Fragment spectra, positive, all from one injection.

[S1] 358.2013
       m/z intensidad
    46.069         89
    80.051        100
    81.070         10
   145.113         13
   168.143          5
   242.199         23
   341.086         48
Ion formula probably C21H28NO4+. Much of the strong signal is not assigned to this ion. Observed at 5.6 min.

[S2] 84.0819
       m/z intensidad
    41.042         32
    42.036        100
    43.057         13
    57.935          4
Ion formula probably C5H10N+. This ion alone may not settle the call. Much of the strong signal is not assigned to this ion. Observed at 5.6 min.

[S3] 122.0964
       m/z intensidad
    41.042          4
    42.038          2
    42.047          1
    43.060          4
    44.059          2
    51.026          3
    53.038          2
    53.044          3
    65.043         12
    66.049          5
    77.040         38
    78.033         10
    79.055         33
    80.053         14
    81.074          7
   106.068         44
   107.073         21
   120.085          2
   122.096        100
Ion C8H12N+, likely [M+H]+ of C8H11N; structure open. This scan alone may not settle the call. (p = 0.92). Observed at 5.7 min.
Assigned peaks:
53.038: C4H5+ (C4H7N lost)
77.040: C6H5+ (C2H7N lost)
78.033: C5H4N+ (C3H8 lost)
79.055: C6H7+ (C2H5N lost)
122.096: C8H12N+ precursor
Possible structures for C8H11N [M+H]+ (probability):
2,4,6-Trimethylpyridine, Cc1cc(C)nc(C)c1: 0.43
2,3,6-trimethylpyridine, Cc1ccc(C)c(C)n1: 0.06
something else: 0.51

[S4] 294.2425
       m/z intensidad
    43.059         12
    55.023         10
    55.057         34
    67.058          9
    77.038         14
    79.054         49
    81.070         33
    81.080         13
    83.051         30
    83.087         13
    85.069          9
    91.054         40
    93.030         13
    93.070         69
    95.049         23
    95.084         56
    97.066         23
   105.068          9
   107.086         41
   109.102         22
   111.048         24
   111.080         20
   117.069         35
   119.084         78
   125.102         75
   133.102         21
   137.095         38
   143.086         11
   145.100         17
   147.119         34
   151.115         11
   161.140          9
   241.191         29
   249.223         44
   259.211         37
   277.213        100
The ion is C18H32NO2+. (p = 0.98). Observed at 5.7 min.
Assigned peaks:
77.038: C6H5+
79.054: C6H7+
81.070: C6H9+
83.051: C5H7O+
83.087: C6H11+
91.054: C7H7+
93.070: C7H9+
95.049: C6H7O+ (C12H25NO lost)
95.084: C7H11+ (C11H21NO2 lost)
97.066: C6H9O+ (C12H23NO lost)
107.086: C8H11+ (C10H21NO2 lost)
109.102: C8H13+ (C10H19NO2 lost)
111.080: C7H11O+ (C11H21NO lost)
117.069: C9H9+ (C9H23NO2 lost)
133.102: C10H13+ (C8H19NO2 lost)
137.095: C9H13O+ (C9H19NO lost)
143.086: C11H11+ (C7H21NO2 lost)
249.223: C17H29O+ (CH3NO lost)
Possible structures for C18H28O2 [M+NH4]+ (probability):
Bolandiol, CC12CCC3C4CCC(O)C=C4CCC3C1CCC2O: 0.05
19 norandrosterone, CC12CCC3C4CCC(O)CC4CCC3C1CCC2=O: 0.04
something else: 0.91

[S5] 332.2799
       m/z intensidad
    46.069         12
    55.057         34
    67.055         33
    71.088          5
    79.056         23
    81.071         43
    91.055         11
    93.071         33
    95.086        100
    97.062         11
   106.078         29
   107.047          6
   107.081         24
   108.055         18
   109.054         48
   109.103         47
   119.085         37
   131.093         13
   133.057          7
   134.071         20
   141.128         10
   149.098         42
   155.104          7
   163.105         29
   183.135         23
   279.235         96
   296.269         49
The ion is C18H38NO4+. This scan alone may not settle the call. (p = 0.90). Observed at 5.7 min.
Assigned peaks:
67.055: C5H7+
79.056: C6H7+
81.071: C6H9+
91.055: C7H7+
93.071: C7H9+
95.086: C7H11+
109.103: C8H13+
119.085: C9H11+
141.128: C9H17O+ (C9H21NO3 lost)
149.098: C10H13O+ (C8H25NO3 lost)
279.235: C18H31O2+ (2 H2O + NH3 lost)

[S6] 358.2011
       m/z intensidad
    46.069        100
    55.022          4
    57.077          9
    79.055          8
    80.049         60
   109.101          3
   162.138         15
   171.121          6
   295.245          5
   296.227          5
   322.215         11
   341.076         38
Ion formula probably C21H28NO4+. This scan alone may not settle the call. Much of the strong signal is not assigned to this ion. Observed at 5.7 min.

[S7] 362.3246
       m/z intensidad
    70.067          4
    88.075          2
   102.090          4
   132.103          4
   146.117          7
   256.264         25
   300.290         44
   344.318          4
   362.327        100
[M+H]+ of C20H43NO4; a weak lead is CCCCCCCCCCCCN(CCOCCO)CCOCCO or something close to it. (p = 0.55). Observed at 5.7 min.
Assigned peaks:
70.067: C4H8N+
88.075: C4H10NO+
102.090: C5H12NO+
132.103: C6H14NO2+
146.117: C7H16NO2+
256.264: C16H34NO+ (C4H10O3 lost)
300.290: C18H38NO2+ (C2H6O2 lost)
344.318: C20H42NO3+ (H2O lost)
362.327: C20H44NO4+ precursor
Possible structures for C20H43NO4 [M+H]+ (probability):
CCCCCCCCCCCCN(CCOCCO)CCOCCO: 0.55
something else: 0.45

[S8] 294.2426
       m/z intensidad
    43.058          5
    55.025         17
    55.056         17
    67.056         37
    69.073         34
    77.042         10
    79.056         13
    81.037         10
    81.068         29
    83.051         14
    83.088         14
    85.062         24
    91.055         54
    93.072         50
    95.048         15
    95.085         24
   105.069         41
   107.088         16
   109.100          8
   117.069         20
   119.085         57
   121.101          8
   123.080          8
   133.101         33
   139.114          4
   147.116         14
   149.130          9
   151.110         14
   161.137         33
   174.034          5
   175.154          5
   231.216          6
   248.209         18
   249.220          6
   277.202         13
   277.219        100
Ion C16H33NNaO2+, likely [M+Na]+ of C16H33NO2; structure open. This ion alone may not settle the call. (p = 0.74). Observed at 5.8 min.
Assigned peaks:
55.056: C4H7+
67.056: C5H7+
79.056: C6H7+
83.051: C5H7O+
91.055: C7H7+
93.072: C7H9+
139.114: C9H15O+ (C7H18NNaO lost)
151.110: C8H16NaO+ (C8H17NO lost)
249.220: C15H30NaO+ (CH3NO lost)

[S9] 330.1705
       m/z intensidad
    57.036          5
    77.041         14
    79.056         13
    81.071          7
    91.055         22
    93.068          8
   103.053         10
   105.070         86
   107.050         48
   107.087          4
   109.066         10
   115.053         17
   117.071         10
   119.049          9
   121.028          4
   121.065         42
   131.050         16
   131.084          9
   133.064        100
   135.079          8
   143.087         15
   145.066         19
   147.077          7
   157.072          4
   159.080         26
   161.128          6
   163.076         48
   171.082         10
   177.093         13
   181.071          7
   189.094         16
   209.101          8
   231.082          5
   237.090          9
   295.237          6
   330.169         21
[M+NH4]+ of C19H20O4; a weak lead is c1cc(OCC2CO2)ccc1Cc1ccc(OCC2CO2)cc1 or something close to it. Likely class: Benzene and substituted derivatives. (p = 0.56). Observed at 5.8 min.
Assigned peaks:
77.041: C6H5+
79.056: C6H7+
81.071: C6H9+
91.055: C7H7+
103.053: C8H7+
105.070: C8H9+
107.050: C7H7O+
107.087: C8H11+
109.066: C7H9O+
117.071: C9H9+
119.049: C8H7O+
121.028: C7H5O2+
121.065: C8H9O+
131.050: C9H7O+ (C10H17NO3 lost)
131.084: C10H11+ (C9H13NO4 lost)
133.064: C9H9O+ (C10H15NO3 lost)
135.079: C9H11O+ (C10H13NO3 lost)
143.087: C11H11+ (C8H13NO4 lost)
145.066: C10H9O+ (C9H15NO3 lost)
159.080: C11H11O+ (C8H13NO3 lost)
163.076: C10H11O2+ (C9H13NO2 lost)
171.082: C12H11O+ (C7H13NO3 lost)
177.093: C11H13O2+ (C8H11NO2 lost)
189.094: C12H13O2+ (C7H11NO2 lost)
231.082: C17H11O+ (C2H13NO3 lost)
237.090: C16H13O2+ (C3H11NO2 lost)
330.169: C19H24NO4+ precursor
Possible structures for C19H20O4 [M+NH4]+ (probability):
c1cc(OCC2CO2)ccc1Cc1ccc(OCC2CO2)cc1: 0.30
c1ccc(OCC2CO2)c(Cc2ccccc2OCC2CO2)c1: 0.12
c1ccc(OCC2CO2)c(Cc2ccc(OCC3CO3)cc2)c1: 0.07
something else: 0.51

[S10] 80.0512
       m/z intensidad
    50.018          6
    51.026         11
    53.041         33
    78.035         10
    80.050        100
The ion is C5H6N+. Observed at 5.9 min.

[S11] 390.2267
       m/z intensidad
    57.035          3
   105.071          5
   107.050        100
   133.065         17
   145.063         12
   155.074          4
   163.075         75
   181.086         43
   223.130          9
Ion C22H32NO5+, likely [M+NH4]+ of C22H28O5; structure open. (p = 0.89). Observed at 5.9 min.
Assigned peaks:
105.071: C8H9+
107.050: C7H7O+
133.065: C9H9O+
163.075: C10H11O2+
181.086: C10H13O3+
Possible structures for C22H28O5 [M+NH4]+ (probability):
CC(C)OCC(O)COc1ccc(Cc2ccc(OCC3CO3)cc2)cc1 (in silico): 0.16
something else: 0.84

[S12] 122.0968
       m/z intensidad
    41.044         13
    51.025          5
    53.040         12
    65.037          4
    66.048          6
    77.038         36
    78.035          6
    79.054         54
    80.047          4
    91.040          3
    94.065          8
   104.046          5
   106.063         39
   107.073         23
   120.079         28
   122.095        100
Mass differences fit C2H4 to 94.065, C2H7N to 77.038. Fragments with one fitting formula: 53.040 C4H5+, 51.025 C4H3+. No formula scored well. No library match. Observed at 5.9 min.

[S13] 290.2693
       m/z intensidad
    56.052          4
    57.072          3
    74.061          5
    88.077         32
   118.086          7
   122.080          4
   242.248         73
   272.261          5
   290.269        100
Ion C16H36NO3+, likely [M+H]+ of C16H35NO3; structure open. Likely class: Organonitrogen compounds. This scan alone may not settle the call. (p = 0.84). Observed at 5.9 min.
Assigned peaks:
74.061: C3H8NO+
88.077: C4H10NO+
118.086: C5H12NO2+ (C11H24O lost)
122.080: C4H12NO3+ (C12H24 lost)
242.248: C15H32NO+ (CH4O2 lost)
272.261: C16H34NO2+ (H2O lost)
290.269: C16H36NO3+ precursor
Possible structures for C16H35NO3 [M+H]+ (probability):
N,N-bis(2-hydroxyethyl)dodecan-1-amine oxide, CCCCCCCCCCCC[N+]([O-])(CCO)CCO: 0.44
something else: 0.56

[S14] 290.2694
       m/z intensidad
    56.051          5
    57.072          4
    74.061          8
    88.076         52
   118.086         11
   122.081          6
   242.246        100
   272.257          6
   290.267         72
Ion C16H36NO3+, likely [M+H]+ of C16H35NO3; structure open. This scan alone may not settle the call. (p = 0.84). Observed at 5.9 min.
Assigned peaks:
56.051: C3H6N+
74.061: C3H8NO+
88.076: C4H10NO+
118.086: C5H12NO2+ (C11H24O lost)
122.081: C4H12NO3+ (C12H24 lost)
242.246: C15H32NO+ (CH4O2 lost)
272.257: C16H34NO2+ (H2O lost)
290.267: C16H36NO3+ precursor
Possible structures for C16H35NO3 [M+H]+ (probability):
N,N-bis(2-hydroxyethyl)dodecan-1-amine oxide, CCCCCCCCCCCC[N+]([O-])(CCO)CCO: 0.44
something else: 0.56

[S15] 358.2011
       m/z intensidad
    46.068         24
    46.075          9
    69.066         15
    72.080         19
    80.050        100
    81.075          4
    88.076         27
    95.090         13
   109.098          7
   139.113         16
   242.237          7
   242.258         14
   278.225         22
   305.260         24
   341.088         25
Fragments with one fitting formula: 88.076 C4H10NO+, 80.050 C5H6N+, 72.080 C4H10N+. No formula scored well. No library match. Observed at 5.9 min.

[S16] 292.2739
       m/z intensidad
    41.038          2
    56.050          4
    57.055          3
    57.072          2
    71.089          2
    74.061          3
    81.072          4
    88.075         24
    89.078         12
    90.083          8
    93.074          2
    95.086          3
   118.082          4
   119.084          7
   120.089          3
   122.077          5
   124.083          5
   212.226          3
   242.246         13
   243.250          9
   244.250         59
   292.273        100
Fragments with one fitting formula: 88.075 C4H10NO+, 81.072 C6H9+, 56.050 C3H6N+. No formula scored well. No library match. Observed at 5.9 min.

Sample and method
Mass spectrometer: TripleTOF 5600
Method: positive mode, TripleTOF 5600
Run type: pooled QC
Data set: Nitrogen deposition soil samples
Tags: untargeted soil metabolomics
